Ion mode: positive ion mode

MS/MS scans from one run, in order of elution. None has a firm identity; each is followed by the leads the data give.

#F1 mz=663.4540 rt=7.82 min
136.0603 | 7
311.2953 | 17
312.3011 | 6
383.1478 | 8
439.2025 | 21 (C26H32O4P+)
440.2108 | 7
495.2665 | 100 (C30H40O4P+ (C12H24 lost))
496.2721 | 28
497.2766 | 5
522.4912 | 17
523.4952 | 4
524.5031 | 24
525.5098 | 7
551.3290 | 71 (C34H48O4P+ (C8H16 lost))
552.3347 | 24
553.3331 | 5
607.3931 | 38 (C38H56O4P+ (C4H8 lost))
608.3962 | 20
609.4044 | 6
660.5147 | 5
661.5075 | 5
663.4587 | 14 (C42H64O4P+ precursor)
Result: [M+H]+ of C42H63O4P, probably Tris(2,4-di-tert-butylphenyl)phosphate, CC(C)(C)c1ccc(OP(=O)(Oc2ccc(C(C)(C)C)cc2C(C)(C)C)Oc2ccc(C(C)(C)C)cc2C(C)(C)C)c(C(C)(C)C)c1.
Possible structures for C42H63O4P [M+H]+ (probability): Tris(2,4-di-tert-butylphenyl)phosphate, CC(C)(C)c1ccc(OP(=O)(Oc2ccc(C(C)(C)C)cc2C(C)(C)C)Oc2ccc(C(C)(C)C)cc2C(C)(C)C)c(C(C)(C)C)c1 0.81; none of these 0.19

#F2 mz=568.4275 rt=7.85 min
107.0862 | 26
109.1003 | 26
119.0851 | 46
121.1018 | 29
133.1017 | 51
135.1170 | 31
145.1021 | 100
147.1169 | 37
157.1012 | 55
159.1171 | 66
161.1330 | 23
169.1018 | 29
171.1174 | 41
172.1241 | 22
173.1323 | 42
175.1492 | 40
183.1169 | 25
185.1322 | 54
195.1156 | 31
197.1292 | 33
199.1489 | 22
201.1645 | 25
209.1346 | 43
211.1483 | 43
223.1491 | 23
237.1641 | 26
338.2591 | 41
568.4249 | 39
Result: By mass alone: 173.1323 C13H17+, 171.1174 C13H15+, 169.1018 C13H13+, 161.1330 C12H17+, 159.1171 C12H15+, 157.1012 C12H13+, 147.1169 C11H15+, 135.1170 C10H15+, 133.1017 C10H13+, 121.1018 C9H13+.

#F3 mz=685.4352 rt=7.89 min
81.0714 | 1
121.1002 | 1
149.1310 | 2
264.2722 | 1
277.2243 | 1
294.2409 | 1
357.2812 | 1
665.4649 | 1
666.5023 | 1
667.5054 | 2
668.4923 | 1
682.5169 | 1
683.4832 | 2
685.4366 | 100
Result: Composition C42H63NaO4P+; not identified further. This ion alone may not settle the call.

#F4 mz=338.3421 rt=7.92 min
69.0706 | 37 (C5H9+)
81.0705 | 31 (C6H9+)
83.0859 | 75 (C6H11+)
86.0604 | 21 (C4H8NO+)
93.0705 | 42 (C7H9+)
95.0859 | 56 (C7H11+)
97.0653 | 47 (C6H9O+)
97.1012 | 100 (C7H13+)
100.0757 | 57 (C5H10NO+)
107.0856 | 54 (C8H11+)
109.1014 | 45 (C8H13+)
111.0803 | 52 (C7H11O+)
111.1162 | 20 (C8H15+)
114.0913 | 56 (C6H12NO+)
121.1016 | 74 (C9H13+)
123.1158 | 20
125.0950 | 21
128.1060 | 40
135.1168 | 72 (C10H15+)
139.1111 | 23 (C9H15O+ (C13H29N lost))
142.1235 | 34 (C8H16NO+ (C14H28 lost))
149.1322 | 43 (C11H17+ (C11H27NO lost))
153.1266 | 18
163.1476 | 33 (C12H19+ (C10H25NO lost))
177.1648 | 21 (C13H21+ (C9H23NO lost))
303.3041 | 39 (C22H39+ (H2O + NH3 lost))
321.3151 | 35 (C22H41O+ (NH3 lost))
338.3422 | 68 (C22H44NO+ precursor)
Result: Ion C22H44NO+, likely [M+H]+ of C22H43NO; structure open. Likely class: Fatty Acyls.

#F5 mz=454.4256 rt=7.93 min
95.0857 | 5 (C7H11+)
97.1011 | 4 (C7H13+)
121.1028 | 4
138.1287 | 67 (C9H16N+)
139.1133 | 5
139.1303 | 8
147.1184 | 4
166.1222 | 82 (C10H16NO+)
167.1265 | 12
184.1333 | 24 (C10H18NO2+)
185.1371 | 5
268.3004 | 25 (C18H38N+ (C10H18O3 lost))
269.3013 | 6
270.3155 | 100 (C18H40N+ (C10H16O3 lost))
271.3168 | 16
408.4202 | 28 (C27H54NO+ (CH2O2 lost))
409.4203 | 5
436.4134 | 31
437.4154 | 14
451.4094 | 11
452.4144 | 6
Result: Tentatively 10-(octadecylamino)-10-oxodecanoic acid, CCCCCCCCCCCCCCCCCCNC(=O)CCCCCCCCC(=O)O or a related isomer (C28H55NO3, [M+H]+).
Possible structures for C28H55NO3 [M+H]+ (probability): 10-(octadecylamino)-10-oxodecanoic acid, CCCCCCCCCCCCCCCCCCNC(=O)CCCCCCCCC(=O)O 0.68; none of these 0.32

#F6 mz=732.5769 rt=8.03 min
81.0712 | 7
109.1008 | 5 (C8H13+)
133.1058 | 7
149.1335 | 6 (C11H17+)
158.0823 | 5 (C7H12NO3+)
161.1308 | 13
175.1477 | 7 (C13H19+)
199.1509 | 5
215.1798 | 6 (C16H23+)
225.1630 | 6
229.1577 | 5
238.1440 | 8 (C13H20NO3+)
248.2468 | 5
252.1576 | 5
257.1875 | 6
297.2660 | 5
304.1896 | 8
321.2512 | 11
322.2686 | 6
339.2664 | 22
340.2705 | 9
357.2839 | 7
414.3011 | 100 (C26H40NO3+)
415.3024 | 41
416.3060 | 6
711.3018 | 5
729.5334 | 10
730.5116 | 7
Result: Ion C44H78NO7+, likely [M+H]+ of C44H77NO7; structure open. This scan alone may not settle the call.
Possible structures for C44H77NO7 [M+H]+ (probability): CCCCCCC(O)CCCCCCCCCCC(=O)OC1CCC2(C)C(CCC3C2CC(O)C2(C)C(C(C)CCC(=O)NCC(=O)O)CCC32)C1 (in silico) 0.13; CCCCCCCCCCCCCCCC(O)CC(=O)OC1CCC2(C)C(CCC3C2CC(O)C2(C)C(C(C)CCC(=O)NCC(=O)O)CCC32)C1 (in silico) 0.03; none of these 0.84

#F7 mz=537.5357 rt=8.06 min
281.2953 | 15 (C18H37N2+)
282.2797 | 100 (C18H36NO+)
283.2826 | 21
299.3056 | 19 (C18H39N2O+)
300.3100 | 5
Result: Tentatively N-[2-(hexadecanoylamino)ethyl]hexadecanamide, CCCCCCCCCCCCCCCC(=O)NCCNC(=O)CCCCCCCCCCCCCCC or a related isomer (C34H68N2O2, [M+H]+).
Possible structures for C34H68N2O2 [M+H]+ (probability): N-[2-(hexadecanoylamino)ethyl]hexadecanamide, CCCCCCCCCCCCCCCC(=O)NCCNC(=O)CCCCCCCCCCCCCCC 0.68; none of these 0.32

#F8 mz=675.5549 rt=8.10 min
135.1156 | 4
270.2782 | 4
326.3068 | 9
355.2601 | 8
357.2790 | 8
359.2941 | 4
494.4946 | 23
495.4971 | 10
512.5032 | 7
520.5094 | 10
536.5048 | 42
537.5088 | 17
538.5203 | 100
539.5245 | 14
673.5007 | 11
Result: Tentative composition C42H75O6+. This scan alone may not settle the call.

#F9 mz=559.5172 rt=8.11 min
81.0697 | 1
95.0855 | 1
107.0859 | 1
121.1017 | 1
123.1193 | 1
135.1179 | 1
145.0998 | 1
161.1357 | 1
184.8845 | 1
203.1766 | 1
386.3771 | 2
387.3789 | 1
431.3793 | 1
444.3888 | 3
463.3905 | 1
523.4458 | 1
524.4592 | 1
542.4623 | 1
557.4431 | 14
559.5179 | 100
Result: Composition C34H68N2NaO2+; not identified further. This ion alone may not settle the call.

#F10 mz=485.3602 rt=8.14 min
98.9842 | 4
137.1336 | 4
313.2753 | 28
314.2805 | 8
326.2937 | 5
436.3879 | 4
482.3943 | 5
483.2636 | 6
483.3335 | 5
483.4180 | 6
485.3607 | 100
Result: Composition C29H50NaO4+; not identified further. This ion alone may not settle the call.

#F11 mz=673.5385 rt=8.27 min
109.1014 | 11 (C8H13+)
135.1162 | 9 (C10H15+)
149.1319 | 16 (C11H17+)
161.1336 | 13 (C12H17+)
163.1472 | 9
175.1478 | 9 (C13H19+)
181.1230 | 8 (C11H17O2+)
189.1651 | 8
195.1391 | 11 (C12H19O2+)
221.1553 | 9
245.1527 | 9
245.2256 | 14
263.2370 | 11 (C18H31O+)
279.2324 | 38 (C18H31O2+)
299.2592 | 12 (C18H35O3+)
309.2580 | 33 (C23H33+)
311.2738 | 11 (C23H35+)
337.2539 | 18 (C24H33O+)
339.2699 | 18
355.2636 | 52 (C24H35O2+)
356.2690 | 12
357.2781 | 100 (C24H37O2+)
358.2818 | 36
359.2939 | 19 (C24H39O2+)
536.5004 | 19
538.5238 | 8
670.5017 | 8
671.4907 | 11
Result: Tentative composition C42H73O6+.
Possible structures for C42H72O6 [M+H]+ (probability): CCCCCCC(O)CC=CCCCCCCCC(=O)OC1CCC2(C)C(CCC3C2CC(O)C2(C)C(C(C)CCC(=O)O)CCC32)C1 (in silico) 0.07; CCCCCCC(O)CC=CCCCCCCCC(=O)OC1CCC2(C)C(C1)CC(O)C1C2CCC2(C)C(C(C)CCC(=O)O)CCC12 (in silico) 0.04; none of these 0.89

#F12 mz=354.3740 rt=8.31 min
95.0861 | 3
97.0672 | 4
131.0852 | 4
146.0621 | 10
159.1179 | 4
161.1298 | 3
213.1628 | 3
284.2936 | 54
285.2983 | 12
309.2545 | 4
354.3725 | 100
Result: Composition C23H48NO+; not identified further. This scan alone may not settle the call.

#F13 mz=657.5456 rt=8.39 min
95.0862 | 4 (C7H11+)
135.1154 | 5
147.1172 | 4 (C11H15+)
149.1313 | 6
201.1638 | 5 (C15H21+)
215.1799 | 5 (C16H23+)
243.2097 | 4
247.2435 | 6
249.1852 | 5 (C16H25O2+)
261.1839 | 7
265.2541 | 10
283.2622 | 8
357.2784 | 100 (C24H37O2+)
358.2816 | 32
359.2868 | 6
655.4850 | 7
Result: Tentatively CCCCCCCCC=CCCCCCCCC(=O)OC1CCC2(C)C(CCC3C2CC(O)C2(C)C(C(C)CCC(=O)O)CCC32)C1 or a related isomer (C42H72O5, [M+H]+). This scan alone may not settle the call.
Possible structures for C42H72O5 [M+H]+ (probability): CCCCCCCCC=CCCCCCCCC(=O)OC1CCC2(C)C(CCC3C2CC(O)C2(C)C(C(C)CCC(=O)O)CCC32)C1 0.20; CCCCCCCCC=CCCCCCCCC(=O)OC1CC2CC(O)CCC2(C)C2CCC3(C)C(C(C)CCC(=O)O)CCC3C12 0.08; CCCCCCCCC=CCCCCCCCC(=O)OC1CCC2(C)C(C1)CC(O)C1C2CCC2(C)C(C(C)CCC(=O)O)CCC12 (in silico) 0.06; none of these 0.66

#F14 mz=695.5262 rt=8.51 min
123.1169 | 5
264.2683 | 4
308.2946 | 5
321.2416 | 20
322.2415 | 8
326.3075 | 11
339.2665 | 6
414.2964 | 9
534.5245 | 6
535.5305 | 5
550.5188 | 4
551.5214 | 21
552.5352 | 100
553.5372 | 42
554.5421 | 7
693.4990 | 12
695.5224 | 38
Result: Likely inorganic or metal-containing ion.

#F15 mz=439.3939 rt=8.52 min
81.0699 | 10 (C6H9+)
93.0701 | 15 (C7H9+)
95.0857 | 29 (C7H11+)
105.0699 | 12 (C8H9+)
107.0855 | 24 (C8H11+)
109.1009 | 21 (C8H13+)
119.0845 | 15
121.1017 | 24 (C9H13+)
123.1166 | 19 (C9H15+)
131.0858 | 9 (C10H11+)
133.1011 | 19 (C10H13+)
135.1172 | 27 (C10H15+)
145.1012 | 10 (C11H13+)
147.1168 | 22 (C11H15+)
149.1328 | 28 (C11H17+)
159.1167 | 15 (C12H15+)
161.1321 | 26 (C12H17+)
163.1476 | 27 (C12H19+)
173.1329 | 13 (C13H17+)
175.1478 | 12 (C13H19+)
187.1495 | 11
189.1638 | 18 (C14H21+)
201.1662 | 12
203.1805 | 12 (C15H23+)
421.3836 | 9 (C31H49+ (H2O lost))
436.3942 | 100
437.3982 | 50
439.3954 | 9 (C31H51O+ precursor)
Result: Composition C31H51O+; not identified further. This scan alone may not settle the call.

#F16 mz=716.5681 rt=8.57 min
135.1167 | 10 (C10H15+)
149.1341 | 16
161.1332 | 6 (C12H17+)
163.1501 | 11
175.1472 | 8
177.1656 | 8
195.1385 | 6 (C12H19O2+)
201.1648 | 11 (C15H21+)
209.1518 | 6
215.1777 | 9
217.1967 | 6
235.1686 | 8 (C15H23O2+)
263.2017 | 11 (C17H27O2+)
264.2692 | 35 (C18H34N+)
321.2567 | 8
323.2748 | 7
339.2676 | 11 (C24H35O+)
341.2812 | 9
357.2786 | 100 (C24H37O2+)
358.2826 | 24
359.2955 | 57 (C24H39O2+)
360.2996 | 18
414.3028 | 37
415.3022 | 17
416.3109 | 9
518.4994 | 7
713.5142 | 7
716.5649 | 7 (C40H78NO9+ precursor)
Result: Ion C40H78NO9+, likely [M+H]+ of C40H77NO9; structure open. This scan alone may not settle the call.

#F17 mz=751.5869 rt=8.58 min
149.1335 | 5 (C11H17+)
195.1384 | 5 (C12H19O2+)
221.1520 | 4
339.2690 | 6 (C24H35O+)
357.2792 | 100 (C24H37O2+)
358.2827 | 26
359.2933 | 19
360.2968 | 6
Result: Tentatively CC(CCC(=O)O)C1CCC2C3CCC4CC(OC(=O)CCC(C)C5CCC6C7CCC8CC(O)CCC8(C)C7CC(O)C56C)CCC4(C)C3CCC12C or a related isomer (C48H78O6, [M+H]+). Likely class: Steroids and steroid derivatives.
Possible structures for C48H78O6 [M+H]+ (probability): CC(CCC(=O)O)C1CCC2C3CCC4CC(OC(=O)CCC(C)C5CCC6C7CC(O)C8CC(O)CCC8(C)C7CCC56C)CCC4(C)C3CCC12C 0.12; CC(CCC(=O)OC1CCC2(C)C(CCC3C2CC(O)C2(C)C(C(C)CCC(=O)O)CCC32)C1)C1CCC2C3CCC4CC(O)CCC4(C)C3CCC12C 0.09; CC(CCC(=O)O)C1CCC2C3CCC4CC(OC(=O)CCC(C)C5CCC6C7CCC8CC(O)CCC8(C)C7CC(O)C56C)CCC4(C)C3CCC12C 0.08; CC(CCC(=O)OC1CCC2(C)C(C1)CC(O)C1C2CCC2(C)C(C(C)CCC(=O)O)CCC12)C1CCC2C3CCC4CC(O)CCC4(C)C3CCC12C (in silico) 0.06; CC(CCC(=O)O)C1CCC2C3CCC4CC(OC(=O)CCC(C)C5CCC6C7C(O)CC8CC(O)CCC8(C)C7CCC56C)CCC4(C)C3CCC12C 0.05; none of these 0.60

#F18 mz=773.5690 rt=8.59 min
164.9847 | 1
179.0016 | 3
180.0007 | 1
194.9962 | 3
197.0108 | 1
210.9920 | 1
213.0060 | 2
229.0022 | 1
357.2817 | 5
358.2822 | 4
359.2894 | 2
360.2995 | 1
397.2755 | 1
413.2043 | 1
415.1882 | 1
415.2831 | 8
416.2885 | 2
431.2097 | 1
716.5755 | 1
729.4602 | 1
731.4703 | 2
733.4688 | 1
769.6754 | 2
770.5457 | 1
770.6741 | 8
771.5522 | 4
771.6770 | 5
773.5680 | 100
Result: Tentative composition C48H78NaO6+. This ion alone may not settle the call.

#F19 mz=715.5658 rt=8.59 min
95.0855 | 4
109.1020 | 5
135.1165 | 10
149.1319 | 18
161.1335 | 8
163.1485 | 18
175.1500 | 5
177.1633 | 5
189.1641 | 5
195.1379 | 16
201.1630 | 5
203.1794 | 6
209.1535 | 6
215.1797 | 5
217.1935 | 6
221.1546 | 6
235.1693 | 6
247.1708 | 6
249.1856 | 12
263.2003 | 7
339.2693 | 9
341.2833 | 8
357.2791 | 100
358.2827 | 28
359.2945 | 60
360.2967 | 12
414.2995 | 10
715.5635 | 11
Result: By mass alone: 163.1485 C12H19+, 135.1165 C10H15+.
